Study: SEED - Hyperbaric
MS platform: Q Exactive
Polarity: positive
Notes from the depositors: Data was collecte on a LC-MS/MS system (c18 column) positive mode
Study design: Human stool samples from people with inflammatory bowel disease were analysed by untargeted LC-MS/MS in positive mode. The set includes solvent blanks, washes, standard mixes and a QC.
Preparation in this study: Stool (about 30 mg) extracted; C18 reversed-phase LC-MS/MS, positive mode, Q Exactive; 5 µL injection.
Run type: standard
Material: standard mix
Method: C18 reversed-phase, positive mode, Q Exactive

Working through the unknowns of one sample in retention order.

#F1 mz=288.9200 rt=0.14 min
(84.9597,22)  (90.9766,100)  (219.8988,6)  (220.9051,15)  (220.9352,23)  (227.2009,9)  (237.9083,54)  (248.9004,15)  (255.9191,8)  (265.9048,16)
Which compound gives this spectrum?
Likely inorganic or metal-containing ion. (p = 0.80)

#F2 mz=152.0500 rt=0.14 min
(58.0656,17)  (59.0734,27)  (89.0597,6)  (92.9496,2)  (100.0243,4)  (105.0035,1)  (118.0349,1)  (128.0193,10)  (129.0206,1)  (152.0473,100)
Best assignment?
Unknown.

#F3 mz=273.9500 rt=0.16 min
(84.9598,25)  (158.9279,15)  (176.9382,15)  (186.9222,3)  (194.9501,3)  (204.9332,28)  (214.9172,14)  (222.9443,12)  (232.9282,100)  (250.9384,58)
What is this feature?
Likely inorganic or metal-containing ion. (p = 0.80)

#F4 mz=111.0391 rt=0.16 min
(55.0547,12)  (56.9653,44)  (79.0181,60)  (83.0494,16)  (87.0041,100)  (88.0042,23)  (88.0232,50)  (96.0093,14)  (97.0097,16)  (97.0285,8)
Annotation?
Unknown.

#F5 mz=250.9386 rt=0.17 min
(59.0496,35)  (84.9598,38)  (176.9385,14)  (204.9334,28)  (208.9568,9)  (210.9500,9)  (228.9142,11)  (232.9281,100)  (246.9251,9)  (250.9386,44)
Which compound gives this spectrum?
Likely inorganic or metal-containing ion. (p = 0.80)

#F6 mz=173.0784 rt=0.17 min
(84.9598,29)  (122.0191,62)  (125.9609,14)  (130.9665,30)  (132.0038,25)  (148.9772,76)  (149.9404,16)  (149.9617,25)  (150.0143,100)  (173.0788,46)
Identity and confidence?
Likely inorganic or metal-containing ion. A better scan would help confirm this. (p = 0.78)

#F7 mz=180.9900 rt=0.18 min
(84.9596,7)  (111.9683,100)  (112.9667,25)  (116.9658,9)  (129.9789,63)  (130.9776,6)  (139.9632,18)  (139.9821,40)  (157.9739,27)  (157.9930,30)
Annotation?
Likely inorganic or metal-containing ion. (p = 0.80)

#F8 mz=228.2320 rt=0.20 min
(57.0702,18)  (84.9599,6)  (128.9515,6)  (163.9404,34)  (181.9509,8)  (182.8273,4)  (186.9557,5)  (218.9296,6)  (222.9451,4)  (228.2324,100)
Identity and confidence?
Likely inorganic or metal-containing ion. (p = 0.80)

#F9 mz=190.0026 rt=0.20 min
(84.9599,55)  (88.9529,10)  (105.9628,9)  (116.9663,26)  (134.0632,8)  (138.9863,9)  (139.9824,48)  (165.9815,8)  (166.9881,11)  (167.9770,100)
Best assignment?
Likely inorganic or metal-containing ion. (p = 0.80)

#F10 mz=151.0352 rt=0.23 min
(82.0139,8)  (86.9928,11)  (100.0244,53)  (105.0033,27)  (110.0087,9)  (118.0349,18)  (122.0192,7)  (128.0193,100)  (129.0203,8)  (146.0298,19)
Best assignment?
Likely magnesium adduct ion: MgC5H7N2O2+. (p = 0.79)

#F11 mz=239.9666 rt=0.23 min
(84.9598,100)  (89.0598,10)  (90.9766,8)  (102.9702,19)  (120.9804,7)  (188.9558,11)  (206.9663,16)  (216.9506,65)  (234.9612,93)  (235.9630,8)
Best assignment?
Likely inorganic or metal-containing ion. (p = 0.80)

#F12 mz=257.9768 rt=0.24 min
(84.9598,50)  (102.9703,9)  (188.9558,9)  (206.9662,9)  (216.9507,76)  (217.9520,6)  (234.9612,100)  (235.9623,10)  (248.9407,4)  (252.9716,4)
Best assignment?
Likely inorganic or metal-containing ion. (p = 0.80)

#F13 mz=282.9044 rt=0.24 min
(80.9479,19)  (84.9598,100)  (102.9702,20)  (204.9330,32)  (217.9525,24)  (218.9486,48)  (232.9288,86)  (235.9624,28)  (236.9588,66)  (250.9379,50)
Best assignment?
Likely inorganic or metal-containing ion. (p = 0.80)

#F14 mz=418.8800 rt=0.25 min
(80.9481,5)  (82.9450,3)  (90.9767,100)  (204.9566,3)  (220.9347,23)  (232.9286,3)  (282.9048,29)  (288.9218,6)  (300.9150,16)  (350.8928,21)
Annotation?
Likely inorganic or metal-containing ion. (p = 0.80)

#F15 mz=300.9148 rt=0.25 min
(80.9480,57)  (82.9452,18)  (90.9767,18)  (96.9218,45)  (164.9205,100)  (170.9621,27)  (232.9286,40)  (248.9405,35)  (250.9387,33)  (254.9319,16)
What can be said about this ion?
Likely inorganic or metal-containing ion. (p = 0.65)

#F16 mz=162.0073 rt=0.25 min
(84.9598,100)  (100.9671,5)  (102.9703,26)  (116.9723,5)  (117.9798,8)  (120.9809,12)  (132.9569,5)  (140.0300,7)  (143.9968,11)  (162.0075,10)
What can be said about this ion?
Likely inorganic or metal-containing ion. (p = 0.80)

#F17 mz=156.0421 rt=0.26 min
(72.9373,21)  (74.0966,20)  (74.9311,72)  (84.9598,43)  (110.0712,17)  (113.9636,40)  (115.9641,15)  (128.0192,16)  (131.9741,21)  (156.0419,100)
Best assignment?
No confident match or formula.

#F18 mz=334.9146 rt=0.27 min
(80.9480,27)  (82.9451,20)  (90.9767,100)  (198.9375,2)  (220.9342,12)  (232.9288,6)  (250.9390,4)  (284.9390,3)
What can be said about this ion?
Likely inorganic or metal-containing ion. (p = 0.80)

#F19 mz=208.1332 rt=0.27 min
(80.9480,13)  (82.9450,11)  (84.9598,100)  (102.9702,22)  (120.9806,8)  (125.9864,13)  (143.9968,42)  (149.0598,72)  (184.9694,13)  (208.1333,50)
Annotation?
Neutral losses: C3H9N to 149.0598. Best ion formula, uncertain: C12H18NO2+. Some main peaks are unassigned, so the spectrum may be mixed.

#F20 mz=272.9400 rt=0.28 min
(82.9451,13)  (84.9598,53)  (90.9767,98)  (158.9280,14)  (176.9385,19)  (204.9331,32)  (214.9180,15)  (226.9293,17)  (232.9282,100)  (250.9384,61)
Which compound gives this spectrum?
Likely inorganic or metal-containing ion. (p = 0.80)

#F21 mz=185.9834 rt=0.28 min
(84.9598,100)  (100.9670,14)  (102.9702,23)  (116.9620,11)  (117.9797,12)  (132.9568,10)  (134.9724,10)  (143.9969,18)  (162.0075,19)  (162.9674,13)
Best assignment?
Likely inorganic or metal-containing ion. (p = 0.80)

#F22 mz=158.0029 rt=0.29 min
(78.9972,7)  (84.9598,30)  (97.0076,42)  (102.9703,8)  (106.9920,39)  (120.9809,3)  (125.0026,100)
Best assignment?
Likely calcium adduct ion: CaC6H4N3+. (p = 0.67)

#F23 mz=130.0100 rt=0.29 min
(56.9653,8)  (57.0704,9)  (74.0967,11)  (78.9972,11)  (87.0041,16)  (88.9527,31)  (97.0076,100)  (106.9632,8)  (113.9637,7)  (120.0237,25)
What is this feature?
Neutral losses: HNCO to 87.0041.

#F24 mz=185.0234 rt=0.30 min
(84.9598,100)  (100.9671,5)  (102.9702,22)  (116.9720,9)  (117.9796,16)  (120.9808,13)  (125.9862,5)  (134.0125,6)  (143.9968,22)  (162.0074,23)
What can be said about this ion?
Likely inorganic or metal-containing ion. (p = 0.80)

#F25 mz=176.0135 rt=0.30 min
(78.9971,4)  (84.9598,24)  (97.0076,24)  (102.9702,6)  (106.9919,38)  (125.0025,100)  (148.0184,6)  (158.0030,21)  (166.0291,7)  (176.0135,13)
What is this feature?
Likely calcium adduct ion: CaC6H6N3O+. (p = 0.90)

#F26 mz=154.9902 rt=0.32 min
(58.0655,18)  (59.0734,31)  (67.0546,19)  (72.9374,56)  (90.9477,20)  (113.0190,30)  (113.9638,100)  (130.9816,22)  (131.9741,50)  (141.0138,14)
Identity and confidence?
Likely inorganic or metal-containing ion. (p = 0.80)

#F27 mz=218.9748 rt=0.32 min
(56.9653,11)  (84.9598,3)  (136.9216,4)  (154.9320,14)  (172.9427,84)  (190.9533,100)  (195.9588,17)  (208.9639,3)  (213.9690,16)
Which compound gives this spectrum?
Likely inorganic or metal-containing ion. (p = 0.80)

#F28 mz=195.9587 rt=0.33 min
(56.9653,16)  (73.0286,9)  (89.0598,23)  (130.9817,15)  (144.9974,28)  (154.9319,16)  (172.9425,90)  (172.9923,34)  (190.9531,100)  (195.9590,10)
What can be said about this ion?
Likely inorganic or metal-containing ion. (p = 0.80)

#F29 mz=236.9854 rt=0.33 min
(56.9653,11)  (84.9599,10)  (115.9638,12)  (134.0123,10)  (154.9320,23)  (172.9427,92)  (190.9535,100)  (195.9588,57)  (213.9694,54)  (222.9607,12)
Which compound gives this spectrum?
Likely inorganic or metal-containing ion. (p = 0.80)

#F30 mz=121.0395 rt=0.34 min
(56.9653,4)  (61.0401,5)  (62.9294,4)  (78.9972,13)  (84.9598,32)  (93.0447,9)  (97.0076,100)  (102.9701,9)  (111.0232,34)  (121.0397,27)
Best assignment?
The ion is C6H5N2O+. Some main peaks are unassigned, so the spectrum may be mixed.

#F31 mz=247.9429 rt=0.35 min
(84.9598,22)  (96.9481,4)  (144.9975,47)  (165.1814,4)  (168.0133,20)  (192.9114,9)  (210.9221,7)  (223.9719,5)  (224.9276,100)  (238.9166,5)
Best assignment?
Likely inorganic or metal-containing ion. (p = 0.80)

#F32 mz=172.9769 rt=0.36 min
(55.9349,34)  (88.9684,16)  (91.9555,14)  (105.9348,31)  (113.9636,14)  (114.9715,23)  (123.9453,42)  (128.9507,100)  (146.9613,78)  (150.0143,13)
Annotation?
Likely inorganic or metal-containing ion. (p = 0.80)

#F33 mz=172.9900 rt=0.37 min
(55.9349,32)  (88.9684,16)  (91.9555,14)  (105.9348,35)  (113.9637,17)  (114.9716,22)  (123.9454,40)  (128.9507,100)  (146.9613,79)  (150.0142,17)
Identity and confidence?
Likely inorganic or metal-containing ion. (p = 0.80)

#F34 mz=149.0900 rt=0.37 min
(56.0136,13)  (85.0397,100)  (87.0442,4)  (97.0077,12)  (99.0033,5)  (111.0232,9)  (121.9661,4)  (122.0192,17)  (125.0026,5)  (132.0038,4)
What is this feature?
Not annotated.
